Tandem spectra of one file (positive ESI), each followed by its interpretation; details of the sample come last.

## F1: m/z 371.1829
[191.068,13] [C9H12NaO3+]
[353.173,100] [C20H26NaO4+ loss of H2O]
[371.183,91] [C20H28NaO5+ (precursor)]
Call: Best ion formula, uncertain: C20H28NaO5+. Eluted at 4.3 min.

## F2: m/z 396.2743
[79.055,17] [C6H7+]
[91.055,12] [C7H7+]
[93.070,16] [C7H9+]
[95.050,14] [C6H7O+]
[97.065,21] [C6H9O+]
[105.071,40] [C8H9+]
[109.065,34] [C7H9O+]
[115.076,100] [C6H11O2+]
[117.070,12] [C9H9+]
[129.070,13] [C10H9+]
[131.086,13] [C10H11+]
[133.065,16] [C9H9O+]
[135.080,9] [C9H11O+]
[145.101,11] [C11H13+]
[147.080,9] [C10H11O+]
[147.117,13] [C11H15+]
[151.075,45] [C9H11O2+]
[157.102,10] [C12H13+]
[165.127,31] [C11H17O+]
[183.117,15] [C14H15+]
[195.118,9] [C15H15+]
[201.128,10] [C14H17O+]
[213.128,11] [C15H17O+]
[243.139,12]
[279.173,9]
[297.185,12] [C20H25O2+ loss of C2H13NO3]
[315.197,17] [C20H27O3+ loss of C2H11NO2]
[378.174,23]
Call: Best ion formula, uncertain: C22H38NO5+. Eluted at 4.3 min.
Structure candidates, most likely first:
Prostaglandin H2-ethanolamine, CCCCCC(O)C=CC1C2CC(OO2)C1CC=CCCCC(=O)NCCO as [M+H]+ (0.07)
C=C(C)C1CC(O)C(C)=CCCC2(C)OC2CCC(COC(C)=O)=CC1O as [M+NH4]+ (0.04)
other (0.89)

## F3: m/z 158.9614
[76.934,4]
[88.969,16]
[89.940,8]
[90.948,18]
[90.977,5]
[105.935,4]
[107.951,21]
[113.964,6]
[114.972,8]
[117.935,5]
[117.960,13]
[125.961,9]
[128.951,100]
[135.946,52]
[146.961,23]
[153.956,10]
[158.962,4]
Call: Likely inorganic or metal-containing ion. Eluted at 4.3 min.

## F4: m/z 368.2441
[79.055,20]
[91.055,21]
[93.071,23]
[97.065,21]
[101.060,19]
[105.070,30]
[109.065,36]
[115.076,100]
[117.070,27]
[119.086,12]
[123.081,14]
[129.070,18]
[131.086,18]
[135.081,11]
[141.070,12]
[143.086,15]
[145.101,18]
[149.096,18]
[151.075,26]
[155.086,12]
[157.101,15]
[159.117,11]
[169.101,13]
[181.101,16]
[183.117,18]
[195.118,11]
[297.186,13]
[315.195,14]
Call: Candidate ion formulas, none certain: C20H34NO5+ 0.63. If C20H34NO5+: fragments: 297.186 C20H25O2+, 195.118 C15H15+, 183.117 C14H15+, 181.101 C14H13+, 159.117 C12H15+, 157.101 C12H13+, 155.086 C12H11+, 151.075 C9H11O2+, 149.096 C10H13O+, 145.101 C11H13+, 143.086 C11H11+, 141.070 C11H9+, 135.081 C9H11O+, 131.086 C10H11+, 129.070 C10H9+, 123.081 C8H11O+, 119.086 C9H11+, 117.070 C9H9+, 115.076 C6H11O2+, 109.065 C7H9O+, 105.070 C8H9+, 101.060 C5H9O2+, 97.065 C6H9O+, 93.071 C7H9+, 91.055 C7H7+, 79.055 C6H7+. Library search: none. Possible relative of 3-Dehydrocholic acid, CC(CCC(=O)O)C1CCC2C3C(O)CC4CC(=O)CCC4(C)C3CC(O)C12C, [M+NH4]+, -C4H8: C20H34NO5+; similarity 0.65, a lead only. Eluted at 4.3 min.

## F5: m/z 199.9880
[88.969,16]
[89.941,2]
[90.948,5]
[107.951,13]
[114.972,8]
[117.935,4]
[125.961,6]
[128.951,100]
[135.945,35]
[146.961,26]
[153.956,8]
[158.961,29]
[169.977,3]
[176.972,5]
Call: Likely inorganic or metal-containing ion. Eluted at 4.4 min.

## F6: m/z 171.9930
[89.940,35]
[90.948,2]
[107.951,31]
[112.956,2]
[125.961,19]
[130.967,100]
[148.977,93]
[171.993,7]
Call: Likely inorganic or metal-containing ion. Eluted at 4.4 min.

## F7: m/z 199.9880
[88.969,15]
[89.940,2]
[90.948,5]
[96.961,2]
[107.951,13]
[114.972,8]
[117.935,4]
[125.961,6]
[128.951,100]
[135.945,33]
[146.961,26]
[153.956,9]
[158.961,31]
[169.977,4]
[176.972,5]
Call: Likely inorganic or metal-containing ion. Eluted at 4.4 min.

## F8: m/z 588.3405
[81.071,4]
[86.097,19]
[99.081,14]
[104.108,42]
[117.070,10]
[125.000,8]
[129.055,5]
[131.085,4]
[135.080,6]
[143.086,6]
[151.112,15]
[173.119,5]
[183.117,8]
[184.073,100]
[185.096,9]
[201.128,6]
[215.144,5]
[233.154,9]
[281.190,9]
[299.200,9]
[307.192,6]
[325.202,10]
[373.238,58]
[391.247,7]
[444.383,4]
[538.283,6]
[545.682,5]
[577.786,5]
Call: Small ions: 151.112 C10H15O+, 143.086 C11H11+, 117.070 C9H9+, 104.108 C5H14NO+, 99.081 C6H11O+, 86.097 C5H12N+. Often a marker: 104.108 (choline); isomers are possible. Formula: undetermined. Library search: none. Eluted at 4.5 min.

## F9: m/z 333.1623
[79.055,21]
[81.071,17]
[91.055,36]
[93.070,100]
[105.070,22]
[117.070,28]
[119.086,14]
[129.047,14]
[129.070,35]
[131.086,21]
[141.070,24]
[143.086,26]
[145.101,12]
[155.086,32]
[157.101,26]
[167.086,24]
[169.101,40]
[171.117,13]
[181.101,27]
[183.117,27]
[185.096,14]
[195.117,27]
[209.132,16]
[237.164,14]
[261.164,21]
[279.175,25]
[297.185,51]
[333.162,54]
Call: Small ions: 171.117 C13H15+, 169.101 C13H13+, 157.101 C12H13+, 155.086 C12H11+, 145.101 C11H13+, 143.086 C11H11+, 141.070 C11H9+, 131.086 C10H11+, 129.070 C10H9+, 119.086 C9H11+, 117.070 C9H9+, 105.070 C8H9+, 93.070 C7H9+, 91.055 C7H7+, 81.071 C6H9+, 79.055 C6H7+. Often a marker: 91.055 (benzyl or tropylium); isomers are possible. Candidate ion formulas, none certain: C20H26ClO2+ 0.28. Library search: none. Eluted at 4.5 min.

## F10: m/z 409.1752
[137.057,2]
[184.074,2]
[191.068,13] [C9H12NaO3+]
[267.134,2]
[269.115,39]
[285.146,3]
[287.125,18] [C15H20NaO4+]
[337.178,10]
[355.188,100]
[371.184,3]
[373.199,60] [C20H30NaO5+ loss of HCl]
[391.165,28] [C20H29ClNaO4+ loss of H2O]
[409.176,77] [C20H31ClNaO5+ (precursor)]
Call: Likely formula C20H31ClO5 ([M+Na]+, ion C20H31ClNaO5+). Eluted at 4.5 min.

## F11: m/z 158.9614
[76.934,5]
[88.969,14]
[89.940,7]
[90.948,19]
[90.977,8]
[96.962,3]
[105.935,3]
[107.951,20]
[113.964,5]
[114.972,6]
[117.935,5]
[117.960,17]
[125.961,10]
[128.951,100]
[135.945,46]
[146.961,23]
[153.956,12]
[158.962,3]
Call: Likely inorganic or metal-containing ion. Eluted at 4.5 min.

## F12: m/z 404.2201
[79.055,19] [C6H7+]
[81.071,23] [C6H9+]
[91.055,19] [C7H7+]
[93.071,34] [C7H9+]
[95.086,12] [C7H11+]
[105.070,74] [C8H9+]
[107.050,12] [C7H7O+]
[107.086,11] [C8H11+]
[117.070,22] [C9H9+]
[119.086,10] [C9H11+]
[123.081,25] [C8H11O+]
[129.070,18] [C10H9+]
[131.086,17] [C10H11+]
[133.065,25] [C9H9O+]
[135.081,15] [C9H11O+]
[141.070,13] [C11H9+]
[143.086,9] [C11H11+]
[145.101,14] [C11H13+]
[151.076,100] [C9H11O2+]
[157.102,10] [C12H13+]
[169.102,15] [C13H13+]
[183.117,15] [C14H15+]
[185.133,9] [C14H17+]
[195.117,12] [C15H15+]
[213.128,15] [C15H17O+]
[231.137,13]
[297.185,9]
[351.174,12] [C20H28ClO3+ loss of 2 H2O + NH3]
Call: Likely formula C20H31ClO5 ([M+NH4]+, ion C20H35ClNO5+). Another ion of the same compound would help confirm this. Eluted at 4.5 min.

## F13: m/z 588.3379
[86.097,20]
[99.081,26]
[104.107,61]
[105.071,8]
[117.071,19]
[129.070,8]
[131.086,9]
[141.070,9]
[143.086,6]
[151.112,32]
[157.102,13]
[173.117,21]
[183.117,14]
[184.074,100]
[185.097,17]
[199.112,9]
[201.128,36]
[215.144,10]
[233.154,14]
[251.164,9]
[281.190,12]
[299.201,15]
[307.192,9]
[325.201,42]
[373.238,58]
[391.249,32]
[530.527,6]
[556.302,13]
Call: Small ions: 157.102 C12H13+, 151.112 C10H15O+, 143.086 C11H11+, 141.070 C11H9+, 131.086 C10H11+, 129.070 C10H9+, 117.071 C9H9+, 105.071 C8H9+, 104.107 C5H14NO+, 99.081 C6H11O+, 86.097 C5H12N+. Often a marker: 104.107 (choline); isomers are possible. Formula: undetermined. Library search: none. Eluted at 4.5 min.

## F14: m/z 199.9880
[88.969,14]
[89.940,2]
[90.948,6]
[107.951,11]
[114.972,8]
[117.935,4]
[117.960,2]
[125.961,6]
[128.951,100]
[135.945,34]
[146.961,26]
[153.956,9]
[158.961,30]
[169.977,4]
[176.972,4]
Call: Likely inorganic or metal-containing ion. Eluted at 4.5 min.

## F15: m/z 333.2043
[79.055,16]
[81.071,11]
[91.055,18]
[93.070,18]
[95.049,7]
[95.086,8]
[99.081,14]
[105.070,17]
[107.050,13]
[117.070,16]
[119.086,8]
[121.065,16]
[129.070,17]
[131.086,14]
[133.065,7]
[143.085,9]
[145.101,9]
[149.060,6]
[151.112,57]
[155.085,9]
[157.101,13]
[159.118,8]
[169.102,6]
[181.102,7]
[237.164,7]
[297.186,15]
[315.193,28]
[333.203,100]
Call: Small ions: 157.101 C12H13+, 145.101 C11H13+, 143.085 C11H11+, 131.086 C10H11+, 129.070 C10H9+, 121.065 C8H9O+, 119.086 C9H11+, 117.070 C9H9+, 107.050 C7H7O+, 105.070 C8H9+, 99.081 C6H11O+, 95.086 C7H11+, 95.049 C6H7O+, 93.070 C7H9+, 91.055 C7H7+, 81.071 C6H9+, 79.055 C6H7+. Often a marker: 91.055 (benzyl or tropylium); isomers are possible. Formula: undetermined. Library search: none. Eluted at 4.6 min.

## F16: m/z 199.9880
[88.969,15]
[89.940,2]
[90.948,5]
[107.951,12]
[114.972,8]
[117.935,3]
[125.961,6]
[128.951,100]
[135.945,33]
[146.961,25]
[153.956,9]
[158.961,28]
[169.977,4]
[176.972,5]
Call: Likely inorganic or metal-containing ion. Eluted at 4.7 min.

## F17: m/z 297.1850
[105.071,15] [C8H9+]
[117.070,13] [C9H9+]
[129.071,17] [C10H9+]
[131.086,10] [C10H11+]
[141.070,26] [C11H9+]
[143.086,13] [C11H11+]
[145.102,12] [C11H13+]
[155.086,29] [C12H11+]
[157.102,15] [C12H13+]
[158.929,11]
[167.086,15] [C13H11+]
[169.101,34] [C13H13+]
[179.086,9] [C14H11+]
[181.101,28]
[183.118,19] [C14H15+]
[195.117,30] [C15H15+]
[197.134,11] [C15H17+]
[205.102,11]
[209.133,11] [C16H17+ loss of C4H8O2]
[214.919,18]
[219.118,13] [C17H15+ loss of C3H10O2]
[232.928,47]
[237.165,19] [C18H21+ loss of C2H4O2]
[250.940,14]
[251.181,12]
[261.163,23]
[279.174,28]
[297.185,100] [C20H25O2+ (precursor)]
Call: The ion is C20H25O2+. Eluted at 4.7 min.

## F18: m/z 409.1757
[184.073,2]
[191.069,11] [C9H12NaO3+]
[243.099,8]
[261.110,11] [C13H18NaO4+]
[269.292,2]
[337.175,2]
[355.188,48]
[371.183,3]
[373.199,100] [C20H30NaO5+ loss of HCl]
[391.165,5] [C20H29ClNaO4+ loss of H2O]
[409.176,61] [C20H31ClNaO5+ (precursor)]
Call: Likely formula C20H31ClO5 ([M+Na]+, ion C20H31ClNaO5+). Eluted at 4.7 min.

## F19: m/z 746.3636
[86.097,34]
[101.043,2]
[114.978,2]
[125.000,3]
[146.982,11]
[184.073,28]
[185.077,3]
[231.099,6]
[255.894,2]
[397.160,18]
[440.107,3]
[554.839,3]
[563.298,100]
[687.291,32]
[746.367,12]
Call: Mass differences fit C3H9N to 687.291. Small ions: 86.097 C5H12N+. Formula: undetermined. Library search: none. Eluted at 4.8 min.

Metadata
Source: Stachytarpheta cayennensis
Acquired on: Q Exactive
Latitude and longitude as deposited: 21.64 N, 158.07 W
Material: plant
Method: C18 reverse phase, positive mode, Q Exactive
Extract: methanol-water (4:1)
Study: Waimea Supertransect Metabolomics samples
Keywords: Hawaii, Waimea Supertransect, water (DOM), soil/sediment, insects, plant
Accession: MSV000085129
